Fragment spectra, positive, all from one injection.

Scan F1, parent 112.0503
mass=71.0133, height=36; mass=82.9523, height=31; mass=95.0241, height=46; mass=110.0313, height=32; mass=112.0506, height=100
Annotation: Ion C4H6N3O+, likely [M+H]+ of C4H5N3O; structure open. tR 30.3 min. Collision energy 53.

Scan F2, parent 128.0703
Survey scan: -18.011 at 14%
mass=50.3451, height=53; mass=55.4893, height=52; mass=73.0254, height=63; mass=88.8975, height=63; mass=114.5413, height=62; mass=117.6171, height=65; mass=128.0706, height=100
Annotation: Ion formula C6H10NO2+; adduct and structure open. This scan alone may not settle the call. Much of the strong signal is not assigned to this ion. tR 30.4 min. Collision energy 53.

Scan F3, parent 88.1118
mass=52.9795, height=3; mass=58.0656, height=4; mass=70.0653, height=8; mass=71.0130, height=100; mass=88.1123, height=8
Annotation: Ion formula probably C5H14N+. Much of the strong signal is not assigned to this ion. The spectrum may be mixed. tR 30.8 min. Collision energy 53.

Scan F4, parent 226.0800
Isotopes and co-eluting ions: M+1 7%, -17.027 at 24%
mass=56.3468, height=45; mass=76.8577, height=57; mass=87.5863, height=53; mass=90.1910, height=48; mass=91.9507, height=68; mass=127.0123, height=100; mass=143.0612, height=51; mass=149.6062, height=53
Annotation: Ion formula probably C12H15ClNO+. The selected precursor is its M+2 isotope peak. tR 30.8 min. Collision energy 53.

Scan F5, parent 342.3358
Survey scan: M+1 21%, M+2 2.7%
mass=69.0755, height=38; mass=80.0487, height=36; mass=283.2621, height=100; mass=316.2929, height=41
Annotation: Ion formula probably C21H44NO2+. tR 30.9 min. Collision energy 53.

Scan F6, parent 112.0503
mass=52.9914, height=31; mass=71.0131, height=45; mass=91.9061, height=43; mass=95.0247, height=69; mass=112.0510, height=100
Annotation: Ion C4H6N3O+, likely [M+H]+ of C4H5N3O; structure open. tR 30.9 min. Collision energy 53.

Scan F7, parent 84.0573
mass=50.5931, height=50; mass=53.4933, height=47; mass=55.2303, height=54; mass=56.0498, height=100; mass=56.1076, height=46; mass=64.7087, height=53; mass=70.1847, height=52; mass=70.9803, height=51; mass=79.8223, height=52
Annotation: Ion formula probably C3H6N3+. The spectrum may be mixed. tR 31.0 min. Collision energy 53.

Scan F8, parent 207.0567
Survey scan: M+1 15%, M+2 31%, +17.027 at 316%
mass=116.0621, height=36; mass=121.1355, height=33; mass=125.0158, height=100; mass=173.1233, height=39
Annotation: Ion formula probably C12H12ClO+. This scan alone may not settle the call. (p = 0.88). tR 31.1 min. Collision energy 53.
Candidates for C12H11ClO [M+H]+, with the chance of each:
2-[(3-chlorophenyl)methylidene]pent-4-enal, C=CCC(C=O)=Cc1cccc(Cl)c1: 0.20
4-(2-chlorophenyl)cyclohex-3-en-1-one, O=C1CC=C(c2ccccc2Cl)CC1: 0.03
not listed: 0.77
Fragment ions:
m/z 116.0621 C9H8+•
m/z 125.0158 C7H6Cl+ (C5H6O lost)

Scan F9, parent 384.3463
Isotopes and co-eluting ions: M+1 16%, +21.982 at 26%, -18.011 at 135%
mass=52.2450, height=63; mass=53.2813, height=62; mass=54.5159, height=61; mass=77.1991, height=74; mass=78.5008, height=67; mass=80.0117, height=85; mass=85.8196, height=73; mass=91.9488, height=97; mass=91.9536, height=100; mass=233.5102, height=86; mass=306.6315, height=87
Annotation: Ion formula probably C23H46NO3+. Another ion of the same compound would help confirm this. Much of the strong signal is not assigned to this ion. tR 31.2 min. Collision energy 53.

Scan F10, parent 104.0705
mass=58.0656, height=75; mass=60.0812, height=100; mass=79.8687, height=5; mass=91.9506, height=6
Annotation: Ion C4H10NO2+, likely [M+H]+ of C4H9NO2; structure open. (p = 0.77) The spectrum may be mixed. tR 31.3 min. Collision energy 53.
Candidates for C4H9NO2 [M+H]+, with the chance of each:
N-Ethylglycine, CCNCC(=O)O: 0.26
Dimethylglycine, CN(C)CC(=O)O: 0.09
2-aminobutyric acid, CCC(N)C(=O)O: 0.05
Methyl L-alaninate, COC(=O)C(C)N: 0.03
not listed: 0.57
Fragment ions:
m/z 58.0656 C3H8N+ (CH2O2 lost)
m/z 60.0812 C3H10N+ (CO2 lost)

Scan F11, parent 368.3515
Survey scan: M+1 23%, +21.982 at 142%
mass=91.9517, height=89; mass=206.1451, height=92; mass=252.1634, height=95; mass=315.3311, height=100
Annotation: Ion formula probably C23H46NO2+. Much of the strong signal is not assigned to this ion. tR 31.3 min. Collision energy 53.

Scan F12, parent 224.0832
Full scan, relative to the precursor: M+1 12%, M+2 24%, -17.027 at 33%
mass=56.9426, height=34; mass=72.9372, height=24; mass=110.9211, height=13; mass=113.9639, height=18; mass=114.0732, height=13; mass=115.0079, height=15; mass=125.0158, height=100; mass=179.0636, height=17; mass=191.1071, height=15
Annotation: Ion formula C12H15ClNO+; adduct and structure open. Much of the strong signal is not assigned to this ion. tR 31.4 min. Collision energy 53.

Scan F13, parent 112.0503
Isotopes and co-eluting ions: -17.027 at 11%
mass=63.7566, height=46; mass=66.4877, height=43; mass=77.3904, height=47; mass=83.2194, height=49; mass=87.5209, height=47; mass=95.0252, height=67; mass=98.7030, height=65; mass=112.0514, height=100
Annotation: Ion formula probably C4H6N3O+. This scan alone may not settle the call. Much of the strong signal is not assigned to this ion. tR 31.5 min. Collision energy 53.

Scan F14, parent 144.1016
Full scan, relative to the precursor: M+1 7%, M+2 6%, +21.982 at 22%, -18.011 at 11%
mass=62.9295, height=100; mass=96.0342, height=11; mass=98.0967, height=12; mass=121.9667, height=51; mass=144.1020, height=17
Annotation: Ion formula probably C7H14NO2+. Much of the strong signal is not assigned to this ion. tR 31.6 min. Collision energy 53.

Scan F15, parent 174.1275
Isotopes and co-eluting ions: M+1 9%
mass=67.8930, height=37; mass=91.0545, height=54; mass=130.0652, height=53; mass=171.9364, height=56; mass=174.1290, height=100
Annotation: Ion C12H16N+, likely [M+H]+ of C12H15N; structure open. (p = 0.82). tR 31.7 min. Collision energy 53.
Candidates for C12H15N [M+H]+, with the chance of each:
C#CCNC(C)Cc1ccccc1: 0.27
not listed: 0.73
Fragment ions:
m/z 91.0545 C7H7+ (C5H9N lost)
m/z 130.0652 C9H8N+ (C3H8 lost)
m/z 174.1290 C12H16N+ precursor

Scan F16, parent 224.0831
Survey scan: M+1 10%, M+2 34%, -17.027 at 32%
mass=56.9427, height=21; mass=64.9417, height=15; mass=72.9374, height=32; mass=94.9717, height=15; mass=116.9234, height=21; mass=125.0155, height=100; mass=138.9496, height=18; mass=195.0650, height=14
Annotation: Ion formula probably C12H15ClNO+. Much of the strong signal is not assigned to this ion. tR 31.8 min. Collision energy 53.

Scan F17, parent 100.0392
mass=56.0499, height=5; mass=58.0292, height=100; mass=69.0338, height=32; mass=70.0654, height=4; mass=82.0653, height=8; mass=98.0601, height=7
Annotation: Ion formula probably C4H6NO2+. (p = 0.63) The spectrum may be mixed. tR 31.9 min. Collision energy 53.
Fragment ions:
m/z 56.0499 C3H6N+ (CO2 lost)
m/z 58.0292 C2H4NO+ (C2H2O lost)

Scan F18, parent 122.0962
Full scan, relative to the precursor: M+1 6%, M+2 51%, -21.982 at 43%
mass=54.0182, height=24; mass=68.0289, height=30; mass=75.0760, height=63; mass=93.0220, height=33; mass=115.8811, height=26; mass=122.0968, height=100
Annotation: Ion formula probably C8H12N+. Much of the strong signal is not assigned to this ion. tR 32.1 min. Collision energy 53.

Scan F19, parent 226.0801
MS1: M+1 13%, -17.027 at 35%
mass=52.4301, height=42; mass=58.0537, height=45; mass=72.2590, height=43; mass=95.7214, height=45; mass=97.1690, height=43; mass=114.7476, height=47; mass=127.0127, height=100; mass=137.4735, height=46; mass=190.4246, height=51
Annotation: Ion formula probably C12H15ClNO+. The selected precursor is its M+2 isotope peak. tR 32.1 min. Collision energy 53.

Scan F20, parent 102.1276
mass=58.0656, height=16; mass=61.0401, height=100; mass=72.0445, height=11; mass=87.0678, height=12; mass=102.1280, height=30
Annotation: Ion C6H16N+, likely [M+H]+ of C6H15N; structure open. Much of the strong signal is not assigned to this ion. The spectrum may be mixed. tR 32.4 min. Collision energy 53.

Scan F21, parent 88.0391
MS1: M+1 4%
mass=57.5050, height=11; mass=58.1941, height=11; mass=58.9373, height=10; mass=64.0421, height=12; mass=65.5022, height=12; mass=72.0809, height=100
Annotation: Ion formula probably C3H6NO2+. Much of the strong signal is not assigned to this ion. tR 32.5 min. Collision energy 53.

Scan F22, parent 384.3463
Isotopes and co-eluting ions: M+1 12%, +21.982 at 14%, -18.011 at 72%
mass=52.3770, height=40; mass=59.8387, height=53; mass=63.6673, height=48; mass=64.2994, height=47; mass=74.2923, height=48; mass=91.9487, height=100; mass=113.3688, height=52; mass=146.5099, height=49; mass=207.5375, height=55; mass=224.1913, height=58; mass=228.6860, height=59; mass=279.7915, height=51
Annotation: Ion formula probably C23H46NO3+. Much of the strong signal is not assigned to this ion. tR 32.5 min. Collision energy 53.

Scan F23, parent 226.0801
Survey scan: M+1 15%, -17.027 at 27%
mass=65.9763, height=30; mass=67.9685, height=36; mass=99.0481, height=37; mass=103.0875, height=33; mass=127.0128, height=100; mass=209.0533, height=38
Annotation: Ion formula probably C12H15ClNO+. The selected precursor is its M+2 isotope peak. tR 32.6 min. Collision energy 53.

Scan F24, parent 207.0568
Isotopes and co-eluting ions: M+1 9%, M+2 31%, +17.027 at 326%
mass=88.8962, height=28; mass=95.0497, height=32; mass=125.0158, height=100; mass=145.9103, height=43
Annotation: Ion formula probably C12H12ClO+. Another ion of the same compound would help confirm this. (p = 0.88). tR 32.7 min. Collision energy 53.
Fragment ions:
m/z 95.0497 C6H7O+
m/z 125.0158 C7H6Cl+ (C5H6O lost)

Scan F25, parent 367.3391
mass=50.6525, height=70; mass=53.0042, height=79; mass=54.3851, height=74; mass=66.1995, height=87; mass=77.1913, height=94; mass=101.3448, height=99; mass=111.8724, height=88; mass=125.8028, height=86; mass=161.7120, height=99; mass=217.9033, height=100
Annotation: Ion formula probably C23H44NO2+. The selected precursor is its M+1 isotope peak. tR 32.8 min. Collision energy 53.

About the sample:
Species: Rattus norvegicus
MS platform: Thermo Q Exactive Orbitrap
Health: control (group housed)
Dose: 15 mg/kg/day
Time: 3 weeks treatment
Treatment: fluoxetine
Material: serum
Sample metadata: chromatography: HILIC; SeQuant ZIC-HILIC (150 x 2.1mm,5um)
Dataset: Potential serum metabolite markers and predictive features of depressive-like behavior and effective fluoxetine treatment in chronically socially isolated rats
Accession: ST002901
